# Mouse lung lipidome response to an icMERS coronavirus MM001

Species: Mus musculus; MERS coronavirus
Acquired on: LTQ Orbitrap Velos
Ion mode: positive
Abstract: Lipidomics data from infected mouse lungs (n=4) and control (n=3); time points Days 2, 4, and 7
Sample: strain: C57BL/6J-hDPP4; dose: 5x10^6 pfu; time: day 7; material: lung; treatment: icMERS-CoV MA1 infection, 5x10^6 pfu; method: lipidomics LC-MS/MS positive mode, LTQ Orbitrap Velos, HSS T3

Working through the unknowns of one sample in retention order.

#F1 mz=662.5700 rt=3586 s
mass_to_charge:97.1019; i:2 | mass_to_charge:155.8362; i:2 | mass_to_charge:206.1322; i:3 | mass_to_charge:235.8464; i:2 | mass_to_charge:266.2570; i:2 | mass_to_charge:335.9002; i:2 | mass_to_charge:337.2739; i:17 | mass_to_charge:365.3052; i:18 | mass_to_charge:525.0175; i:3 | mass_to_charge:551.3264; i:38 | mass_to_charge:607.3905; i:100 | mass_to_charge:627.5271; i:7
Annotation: Best ion formula, uncertain: C41H76NO5+. Much of the strong signal is not assigned to this ion.

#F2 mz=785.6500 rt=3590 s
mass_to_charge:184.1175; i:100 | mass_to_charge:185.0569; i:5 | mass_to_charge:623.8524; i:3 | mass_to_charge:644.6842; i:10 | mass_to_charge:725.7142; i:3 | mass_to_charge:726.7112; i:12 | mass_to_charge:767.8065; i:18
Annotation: Best ion formula, uncertain: C45H90N2O6P+. Much of the strong signal is not assigned to this ion.

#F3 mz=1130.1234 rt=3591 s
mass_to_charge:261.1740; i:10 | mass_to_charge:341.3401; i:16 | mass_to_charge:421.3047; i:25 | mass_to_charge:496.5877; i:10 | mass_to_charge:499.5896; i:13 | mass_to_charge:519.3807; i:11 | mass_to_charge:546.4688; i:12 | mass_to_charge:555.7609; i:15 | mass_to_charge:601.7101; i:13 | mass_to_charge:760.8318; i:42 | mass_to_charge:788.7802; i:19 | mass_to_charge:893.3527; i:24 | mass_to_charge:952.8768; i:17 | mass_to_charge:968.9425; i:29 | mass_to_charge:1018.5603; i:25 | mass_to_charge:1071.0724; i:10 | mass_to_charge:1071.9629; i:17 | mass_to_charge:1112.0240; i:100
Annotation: Best ion formula, uncertain: C72H145N4O4+. Another ion of the same compound would help confirm this. Much of the strong signal is not assigned to this ion.

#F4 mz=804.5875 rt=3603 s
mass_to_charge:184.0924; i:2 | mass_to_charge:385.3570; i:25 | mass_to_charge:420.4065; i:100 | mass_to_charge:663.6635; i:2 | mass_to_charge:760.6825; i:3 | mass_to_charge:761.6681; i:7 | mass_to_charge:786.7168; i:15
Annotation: Ion formula C47H83NO7P+; adduct and structure open. This scan alone may not settle the call. Much of the strong signal is not assigned to this ion.

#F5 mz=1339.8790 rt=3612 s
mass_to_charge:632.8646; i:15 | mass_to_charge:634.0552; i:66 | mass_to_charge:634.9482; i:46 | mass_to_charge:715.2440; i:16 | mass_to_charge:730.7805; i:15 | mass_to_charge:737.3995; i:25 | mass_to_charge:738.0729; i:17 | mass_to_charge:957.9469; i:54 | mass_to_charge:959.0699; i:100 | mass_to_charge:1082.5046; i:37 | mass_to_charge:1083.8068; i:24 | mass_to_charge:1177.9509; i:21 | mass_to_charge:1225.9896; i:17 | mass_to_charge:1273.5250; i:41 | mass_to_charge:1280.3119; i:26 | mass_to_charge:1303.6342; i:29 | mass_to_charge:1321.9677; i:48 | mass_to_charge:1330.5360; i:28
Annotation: Best ion formula, uncertain: C68H127N2O23+. Another ion of the same compound would help confirm this. Much of the strong signal is not assigned to this ion.

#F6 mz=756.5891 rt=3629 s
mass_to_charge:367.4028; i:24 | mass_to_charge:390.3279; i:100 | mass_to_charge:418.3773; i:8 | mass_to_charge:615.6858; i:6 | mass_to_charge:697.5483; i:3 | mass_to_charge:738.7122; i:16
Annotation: Ion formula C43H83NO7P+; adduct and structure open. Likely class: Glycerophospholipids. This scan alone may not settle the call. Confidence 0.97.

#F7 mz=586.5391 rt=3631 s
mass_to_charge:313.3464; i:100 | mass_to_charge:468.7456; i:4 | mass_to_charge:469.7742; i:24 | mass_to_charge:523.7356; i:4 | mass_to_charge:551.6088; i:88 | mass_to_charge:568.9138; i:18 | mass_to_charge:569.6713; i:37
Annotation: Best ion formula, uncertain: C35H72NO5+.

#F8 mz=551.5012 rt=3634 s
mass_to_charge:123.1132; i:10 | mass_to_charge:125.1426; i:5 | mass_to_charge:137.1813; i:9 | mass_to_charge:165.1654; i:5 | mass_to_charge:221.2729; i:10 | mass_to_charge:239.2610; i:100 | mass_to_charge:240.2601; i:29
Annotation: Ion formula C35H67O4+; adduct and structure open. This scan alone may not settle the call.
